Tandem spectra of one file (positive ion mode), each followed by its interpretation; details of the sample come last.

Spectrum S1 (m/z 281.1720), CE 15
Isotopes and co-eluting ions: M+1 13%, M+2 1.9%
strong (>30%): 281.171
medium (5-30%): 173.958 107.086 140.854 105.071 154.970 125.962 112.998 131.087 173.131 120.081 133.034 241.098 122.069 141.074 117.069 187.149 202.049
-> Small ions: 120.081 C8H10N+, 105.071 C8H9+. Eluted at 415 s.

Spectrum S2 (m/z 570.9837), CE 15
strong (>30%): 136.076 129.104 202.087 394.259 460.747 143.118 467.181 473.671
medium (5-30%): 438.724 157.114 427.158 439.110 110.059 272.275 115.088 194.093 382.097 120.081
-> Small ions: 129.104 C6H13N2O+. The spectrum may be mixed. Eluted at 356 s.

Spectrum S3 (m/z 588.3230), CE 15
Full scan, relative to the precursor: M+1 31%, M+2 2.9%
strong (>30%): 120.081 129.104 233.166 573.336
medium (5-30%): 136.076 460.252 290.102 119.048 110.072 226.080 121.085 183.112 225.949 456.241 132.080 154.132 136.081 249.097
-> Small ions: 120.081 C8H10N+. Eluted at 347 s.

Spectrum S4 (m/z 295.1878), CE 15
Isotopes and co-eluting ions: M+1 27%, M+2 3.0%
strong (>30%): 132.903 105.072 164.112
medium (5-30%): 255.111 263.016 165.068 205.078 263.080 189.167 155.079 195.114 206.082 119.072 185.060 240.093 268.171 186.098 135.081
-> No confident match or formula. Eluted at 408 s.

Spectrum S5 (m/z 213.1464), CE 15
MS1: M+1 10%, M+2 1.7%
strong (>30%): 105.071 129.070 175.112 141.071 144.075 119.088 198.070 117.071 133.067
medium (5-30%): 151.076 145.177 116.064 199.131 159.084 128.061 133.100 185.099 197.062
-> Unknown. Eluted at 407 s.

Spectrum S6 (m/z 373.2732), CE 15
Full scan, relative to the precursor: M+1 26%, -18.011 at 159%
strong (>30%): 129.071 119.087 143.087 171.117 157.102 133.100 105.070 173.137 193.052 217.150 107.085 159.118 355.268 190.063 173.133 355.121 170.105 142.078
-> Composition C24H37O3+; not identified further. Eluted at 392 s.

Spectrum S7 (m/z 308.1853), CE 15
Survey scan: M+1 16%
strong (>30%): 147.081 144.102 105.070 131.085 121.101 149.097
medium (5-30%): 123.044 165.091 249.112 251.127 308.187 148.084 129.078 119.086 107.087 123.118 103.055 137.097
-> C17H26NO4+; most likely C17H25NO4 as [M+H]+. No structure assigned. Eluted at 364 s.
Peaks: 308.187: C17H26NO4+ precursor; 251.127: C14H19O4+ (C3H7N lost); 249.112: C14H17O4+ (C3H9N lost); 165.091: C10H13O2+ (C7H13NO2 lost); 149.097: C10H13O+ (C7H13NO3 lost); 147.081: C10H11O+ (C7H15NO3 lost); 144.102: C7H14NO2+ (C10H12O2 lost); 137.097: C9H13O+ (C8H13NO3 lost); 131.085: C10H11+ (C7H15NO4 lost); 123.118: C9H15+ (C8H11NO4 lost); 123.044: C7H7O2+ (C10H19NO2 lost); 121.101: C9H13+ (C8H13NO4 lost); 119.086: C9H11+ (C8H15NO4 lost); 107.087: C8H11+; 105.070: C8H9+; 103.055: C8H7+

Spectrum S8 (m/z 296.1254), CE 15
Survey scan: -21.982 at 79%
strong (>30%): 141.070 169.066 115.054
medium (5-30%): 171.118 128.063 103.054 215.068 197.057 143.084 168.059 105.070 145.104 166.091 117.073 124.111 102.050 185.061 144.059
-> Small ions: 115.054 C9H7+, 105.070 C8H9+. Eluted at 416 s.

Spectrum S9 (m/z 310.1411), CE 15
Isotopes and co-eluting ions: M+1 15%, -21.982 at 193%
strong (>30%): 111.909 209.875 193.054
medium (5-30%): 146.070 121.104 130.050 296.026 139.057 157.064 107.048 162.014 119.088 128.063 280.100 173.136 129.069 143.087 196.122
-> Composition C17H21NNaO3+; not identified further. Another ion of the same compound would help confirm this. Some main peaks are unassigned, so the spectrum may be mixed. Eluted at 424 s.

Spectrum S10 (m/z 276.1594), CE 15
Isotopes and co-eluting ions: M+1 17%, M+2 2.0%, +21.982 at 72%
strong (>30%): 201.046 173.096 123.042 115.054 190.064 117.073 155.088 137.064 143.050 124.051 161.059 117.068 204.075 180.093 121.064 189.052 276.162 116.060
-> Tentative composition C16H22NO3+. Some main peaks are unassigned, so the spectrum may be mixed. Eluted at 391 s.

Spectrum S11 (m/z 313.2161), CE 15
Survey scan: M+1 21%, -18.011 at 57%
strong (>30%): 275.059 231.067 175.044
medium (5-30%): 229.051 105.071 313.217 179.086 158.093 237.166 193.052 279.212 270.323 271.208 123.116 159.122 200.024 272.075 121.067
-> Tentative composition C21H29O2+. Some main peaks are unassigned, so the spectrum may be mixed. Eluted at 379 s.

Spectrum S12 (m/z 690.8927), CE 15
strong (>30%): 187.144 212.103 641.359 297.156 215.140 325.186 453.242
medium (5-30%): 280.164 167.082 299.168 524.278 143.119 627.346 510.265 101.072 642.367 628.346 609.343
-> Small ions: 143.119 C7H15N2O+, 101.072 C4H9N2O+. The spectrum may be mixed. Eluted at 352 s.

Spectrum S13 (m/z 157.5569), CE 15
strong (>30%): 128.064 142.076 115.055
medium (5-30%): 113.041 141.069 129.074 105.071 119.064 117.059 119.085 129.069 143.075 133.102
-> Unknown. Eluted at 387 s.

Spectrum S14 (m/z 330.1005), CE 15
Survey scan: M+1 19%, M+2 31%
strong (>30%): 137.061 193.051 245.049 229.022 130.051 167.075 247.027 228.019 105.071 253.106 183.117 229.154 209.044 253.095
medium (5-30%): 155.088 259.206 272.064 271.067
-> Composition C17H17ClN3O2+; not identified further. A better scan would help confirm this. Some main peaks are unassigned, so the spectrum may be mixed. Eluted at 401 s.

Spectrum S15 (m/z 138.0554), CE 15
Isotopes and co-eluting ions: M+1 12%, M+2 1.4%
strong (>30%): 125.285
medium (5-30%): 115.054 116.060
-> Tentative composition C7H8NO2+. Possibly formed in the source. Some main peaks are unassigned, so the spectrum may be mixed. Eluted at 408 s.

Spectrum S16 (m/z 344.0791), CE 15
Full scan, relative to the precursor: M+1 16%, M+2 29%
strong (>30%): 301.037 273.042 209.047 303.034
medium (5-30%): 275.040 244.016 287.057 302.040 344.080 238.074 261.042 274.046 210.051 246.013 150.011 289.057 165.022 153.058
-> Likely metal adduct ion. Eluted at 373 s.

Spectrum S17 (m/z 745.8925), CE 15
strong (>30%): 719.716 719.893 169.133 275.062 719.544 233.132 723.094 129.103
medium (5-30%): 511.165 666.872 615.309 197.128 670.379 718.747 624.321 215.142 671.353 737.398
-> Small ions: 129.103 C6H13N2O+. The spectrum may be mixed. Eluted at 378 s.

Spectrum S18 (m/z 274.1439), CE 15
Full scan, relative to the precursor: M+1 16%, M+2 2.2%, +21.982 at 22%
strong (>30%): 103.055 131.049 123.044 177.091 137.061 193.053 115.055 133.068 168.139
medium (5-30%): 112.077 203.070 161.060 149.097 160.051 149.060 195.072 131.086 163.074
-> Tentative composition C16H20NO3+. Eluted at 395 s.
Peaks: 203.070: C12H11O3+ (C4H9N lost); 177.091: C11H13O2+ (C5H7NO lost); 163.074: C10H11O2+ (C6H9NO lost); 161.060: C10H9O2+ (C6H11NO lost); 149.097: C10H13O+ (C6H7NO2 lost); 149.060: C9H9O2+ (C7H11NO lost); 137.061: C8H9O2+ (C8H11NO lost); 131.086: C10H11+ (C6H9NO3 lost); 131.049: C9H7O+ (C7H13NO2 lost); 123.044: C7H7O2+ (C9H13NO lost); 115.055: C9H7+ (C7H13NO3 lost); 112.077: C6H10NO+ (C10H10O2 lost); 103.055: C8H7+ (C8H13NO3 lost)

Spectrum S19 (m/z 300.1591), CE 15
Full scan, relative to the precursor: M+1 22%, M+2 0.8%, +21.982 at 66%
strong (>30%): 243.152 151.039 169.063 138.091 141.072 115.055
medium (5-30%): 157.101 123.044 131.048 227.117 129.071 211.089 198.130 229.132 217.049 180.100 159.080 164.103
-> Tentative composition C18H22NO3+. Some main peaks are unassigned, so the spectrum may be mixed. Eluted at 421 s.

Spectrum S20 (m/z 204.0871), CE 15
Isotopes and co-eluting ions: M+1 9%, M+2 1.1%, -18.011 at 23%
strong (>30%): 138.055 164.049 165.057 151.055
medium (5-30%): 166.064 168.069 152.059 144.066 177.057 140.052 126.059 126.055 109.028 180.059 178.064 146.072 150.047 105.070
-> Tentative composition C8H14NO5+. Some main peaks are unassigned, so the spectrum may be mixed. Eluted at 404 s.

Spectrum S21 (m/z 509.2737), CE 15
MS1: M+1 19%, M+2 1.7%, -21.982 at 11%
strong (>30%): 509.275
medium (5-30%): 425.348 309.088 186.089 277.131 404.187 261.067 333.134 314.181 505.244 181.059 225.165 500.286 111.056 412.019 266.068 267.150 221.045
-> Small ions: 111.056 C5H7N2O+. Eluted at 337 s.

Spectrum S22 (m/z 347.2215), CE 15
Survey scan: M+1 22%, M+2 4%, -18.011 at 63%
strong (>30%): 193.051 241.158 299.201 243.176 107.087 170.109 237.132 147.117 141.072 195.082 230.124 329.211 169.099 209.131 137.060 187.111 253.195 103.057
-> Composition C21H31O4+; not identified further. Some main peaks are unassigned, so the spectrum may be mixed. Eluted at 407 s.

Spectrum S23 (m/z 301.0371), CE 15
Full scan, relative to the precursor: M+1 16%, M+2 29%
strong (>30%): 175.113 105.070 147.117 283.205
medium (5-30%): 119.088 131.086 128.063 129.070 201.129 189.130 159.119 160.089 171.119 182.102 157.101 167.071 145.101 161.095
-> Small ions: 131.086 C10H11+, 105.070 C8H9+. Eluted at 374 s.

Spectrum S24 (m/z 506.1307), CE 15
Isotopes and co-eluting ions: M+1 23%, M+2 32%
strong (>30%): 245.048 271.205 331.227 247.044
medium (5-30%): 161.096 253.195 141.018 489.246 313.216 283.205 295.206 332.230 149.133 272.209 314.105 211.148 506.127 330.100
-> Losses from the precursor: C6H8O6 to 330.100. Small ions: 149.133 C11H17+. Eluted at 369 s.

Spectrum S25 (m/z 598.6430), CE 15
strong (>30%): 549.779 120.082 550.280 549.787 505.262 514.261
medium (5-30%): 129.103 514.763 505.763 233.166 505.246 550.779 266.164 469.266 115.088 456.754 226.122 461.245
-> Small ions: 129.103 C6H13N2O+, 120.082 C8H10N+, 115.088 C5H11N2O+. The spectrum may be mixed. Eluted at 344 s.

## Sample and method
Instrument: Waters SYNAPT G2-S
